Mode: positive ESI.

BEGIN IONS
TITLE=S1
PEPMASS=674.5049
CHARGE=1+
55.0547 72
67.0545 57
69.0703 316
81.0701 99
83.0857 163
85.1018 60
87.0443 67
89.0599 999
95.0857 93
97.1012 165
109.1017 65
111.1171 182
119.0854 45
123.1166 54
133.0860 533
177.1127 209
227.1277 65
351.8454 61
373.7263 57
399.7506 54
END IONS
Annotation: Tentatively CCCCCCCCCCCOCCOCCOCCOCCOCCOCCOCCOCCOCCOCCOCCO or a related isomer (C33H68O12, [M+NH4]+). Estimated probability 0.51. Observed at 4.6 min.
Peaks: 55.0547: C4H7+ | 67.0545: C5H7+ | 69.0703: C5H9+ | 81.0701: C6H9+ | 83.0857: C6H11+ | 85.1018: C6H13+ | 87.0443: C4H7O2+ | 89.0599: C4H9O2+ | 95.0857: C7H11+ | 97.1012: C7H13+ | 109.1017: C8H13+ | 111.1171: C8H15+ | 119.0854: C9H11+ | 123.1166: C9H15+ | 133.0860: C6H13O3+ | 177.1127: C8H17O4+ | 227.1277: C12H19O4+

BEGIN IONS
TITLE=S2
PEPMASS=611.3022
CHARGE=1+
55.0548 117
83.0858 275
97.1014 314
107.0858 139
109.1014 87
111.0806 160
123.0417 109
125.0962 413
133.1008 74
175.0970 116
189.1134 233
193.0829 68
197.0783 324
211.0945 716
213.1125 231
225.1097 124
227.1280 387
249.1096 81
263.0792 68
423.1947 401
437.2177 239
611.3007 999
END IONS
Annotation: Small ions: 133.1008 C10H13+, 125.0962 C8H13O+, 111.0806 C7H11O+, 109.1014 C8H13+, 107.0858 C8H11+, 97.1014 C7H13+, 83.0858 C6H11+, 55.0548 C4H7+. Observed at 4.6 min.

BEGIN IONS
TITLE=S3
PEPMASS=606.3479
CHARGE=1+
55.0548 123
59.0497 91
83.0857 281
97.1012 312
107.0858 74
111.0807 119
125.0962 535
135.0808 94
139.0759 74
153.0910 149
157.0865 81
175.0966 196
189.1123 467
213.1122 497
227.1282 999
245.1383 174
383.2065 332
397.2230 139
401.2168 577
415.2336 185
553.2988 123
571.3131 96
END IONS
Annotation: Tentative composition C29H52NO12+. Observed at 4.6 min.
Peaks: 55.0548: C4H7+ | 59.0497: C3H7O+ | 83.0857: C6H11+ | 97.1012: C7H13+ | 107.0858: C8H11+ | 111.0807: C7H11O+ | 125.0962: C8H13O+ | 135.0808: C9H11O+ | 139.0759: C8H11O2+ | 153.0910: C9H13O2+ | 157.0865: C8H13O3+ | 175.0966: C8H15O4+ | 189.1123: C9H17O4+ | 213.1122: C11H17O4+ | 227.1282: C12H19O4+ | 245.1383: C12H21O5+ | 383.2065: C20H31O7+ | 397.2230: C21H33O7+ | 401.2168: C20H33O8+ | 415.2336: C21H35O8+ | 571.3131: C29H47O11+

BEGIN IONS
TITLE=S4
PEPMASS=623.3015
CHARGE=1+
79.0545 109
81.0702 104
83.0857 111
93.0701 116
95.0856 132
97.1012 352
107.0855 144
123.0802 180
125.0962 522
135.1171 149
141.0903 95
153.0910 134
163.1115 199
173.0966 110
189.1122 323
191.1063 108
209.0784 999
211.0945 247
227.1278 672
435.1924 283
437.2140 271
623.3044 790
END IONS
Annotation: Tentative composition C30H48NaO12+. Estimated probability 0.58. Observed at 4.6 min.
Peaks: 79.0545: C6H7+ | 81.0702: C6H9+ | 83.0857: C6H11+ | 93.0701: C7H9+ | 95.0856: C7H11+ | 97.1012: C7H13+ | 107.0855: C8H11+ | 123.0802: C8H11O+ | 125.0962: C8H13O+ | 135.1171: C10H15+ | 141.0903: C8H13O2+ | 153.0910: C9H13O2+ | 163.1115: C11H15O+ | 173.0966: C12H13O+ | 189.1122: C9H17O4+ | 191.1063: C12H15O2+ | 209.0784: C9H14NaO4+ | 211.0945: C9H16NaO4+ | 227.1278: C12H19O4+ | 437.2140: C21H34NaO8+ | 623.3044: C30H48NaO12+ precursor

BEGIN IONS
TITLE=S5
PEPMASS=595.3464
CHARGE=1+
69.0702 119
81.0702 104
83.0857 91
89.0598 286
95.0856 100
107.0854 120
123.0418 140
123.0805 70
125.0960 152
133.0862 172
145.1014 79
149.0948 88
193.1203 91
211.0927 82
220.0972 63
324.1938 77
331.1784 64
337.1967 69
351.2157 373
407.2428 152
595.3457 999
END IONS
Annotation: Small ions: 145.1014 C11H13+, 133.0862 C6H13O3+, 125.0960 C8H13O+, 123.0805 C8H11O+, 107.0854 C8H11+, 95.0856 C7H11+, 89.0598 C4H9O2+, 83.0857 C6H11+, 81.0702 C6H9+, 69.0702 C5H9+. Observed at 4.6 min.

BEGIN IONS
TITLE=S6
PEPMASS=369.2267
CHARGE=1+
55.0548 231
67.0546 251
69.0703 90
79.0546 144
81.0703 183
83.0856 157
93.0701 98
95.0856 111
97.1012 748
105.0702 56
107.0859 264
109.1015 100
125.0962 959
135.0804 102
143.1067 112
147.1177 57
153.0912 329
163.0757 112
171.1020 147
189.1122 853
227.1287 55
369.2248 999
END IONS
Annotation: Formula candidates: C20H33O6+ 0.70. Under C20H33O6+: fragment formulas: 227.1287 C12H19O4+, 189.1122 C9H17O4+, 171.1020 C9H15O3+, 163.0757 C10H11O2+, 153.0912 C9H13O2+, 147.1177 C11H15+, 143.1067 C8H15O2+, 135.0804 C9H11O+, 125.0962 C8H13O+, 109.1015 C8H13+, 107.0859 C8H11+, 105.0702 C8H9+, 97.1012 C7H13+, 95.0856 C7H11+, 93.0701 C7H9+, 83.0856 C6H11+, 81.0703 C6H9+, 79.0546 C6H7+, 69.0703 C5H9+, 67.0546 C5H7+, 55.0548 C4H7+. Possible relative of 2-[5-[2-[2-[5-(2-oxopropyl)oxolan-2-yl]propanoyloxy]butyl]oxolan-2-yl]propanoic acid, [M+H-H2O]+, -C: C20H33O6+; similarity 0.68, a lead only. Observed at 4.6 min.

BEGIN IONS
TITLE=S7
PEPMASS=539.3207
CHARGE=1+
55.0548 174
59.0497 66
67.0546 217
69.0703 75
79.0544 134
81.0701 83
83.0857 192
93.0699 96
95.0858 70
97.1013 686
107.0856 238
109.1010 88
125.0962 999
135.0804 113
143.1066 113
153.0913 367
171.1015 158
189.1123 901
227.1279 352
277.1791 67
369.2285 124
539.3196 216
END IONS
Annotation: Tentative composition C29H47O9+. Another ion of the same compound would help confirm this. Estimated probability 0.69. Observed at 4.6 min.
Peaks: 55.0548: C4H7+ | 59.0497: C3H7O+ | 67.0546: C5H7+ | 69.0703: C5H9+ | 79.0544: C6H7+ | 81.0701: C6H9+ | 83.0857: C6H11+ | 93.0699: C7H9+ | 95.0858: C7H11+ | 97.1013: C7H13+ | 107.0856: C8H11+ | 109.1010: C8H13+ | 125.0962: C8H13O+ | 135.0804: C9H11O+ | 143.1066: C8H15O2+ | 153.0913: C9H13O2+ | 171.1015: C9H15O3+ | 189.1123: C9H17O4+ | 227.1279: C12H19O4+ | 277.1791: C17H25O3+ | 369.2285: C20H33O6+ | 539.3196: C29H47O9+ precursor

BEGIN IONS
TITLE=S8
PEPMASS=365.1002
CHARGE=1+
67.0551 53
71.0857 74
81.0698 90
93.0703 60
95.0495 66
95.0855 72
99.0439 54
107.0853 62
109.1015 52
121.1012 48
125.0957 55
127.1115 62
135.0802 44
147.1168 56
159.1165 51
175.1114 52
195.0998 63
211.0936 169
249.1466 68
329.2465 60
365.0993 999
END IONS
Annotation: Tentative composition C19H18NaO6+. A better scan would help confirm this. Estimated probability 0.75. Observed at 4.7 min.
Structure candidates for C19H18O6 [M+Na]+, most likely first: COc1cc(C(=O)C=Cc2ccc(C(=O)O)cc2)cc(OC)c1OC 0.12 | COc1cc(OC)c(C(=O)C=Cc2cccc(C(=O)O)c2)c(OC)c1 0.06 | COc1ccc(C=CC(=O)c2cc(C(=O)O)c(OC)cc2OC)cc1 0.04 | COc1cc(OC)c(C(=O)C=Cc2ccc(C(=O)O)cc2)c(OC)c1 0.03 | none of these 0.75
Peaks: 67.0551: C5H7+ | 71.0857: C5H11+ | 81.0698: C6H9+ | 93.0703: C7H9+ | 95.0495: C6H7O+ | 95.0855: C7H11+ | 99.0439: C5H7O2+ | 107.0853: C8H11+ | 109.1015: C8H13+ | 121.1012: C9H13+ | 125.0957: C8H13O+ | 135.0802: C9H11O+ | 147.1168: C11H15+ | 159.1165: C12H15+ | 175.1114: C12H15O+ | 365.0993: C19H18NaO6+ precursor

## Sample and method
Organism or sample type: Homo sapiens
Instrument: Q Exactive
Sample: extract: ethanol-water (1:1); treatment: bacteriophage therapy with antibiotics; clinical group: Staphylococcus aureus device infection; material: skin swab; method: C18 reverse phase, positive ESI, Q Exactive; time: day 14
Title: Bacteriophage
Tags: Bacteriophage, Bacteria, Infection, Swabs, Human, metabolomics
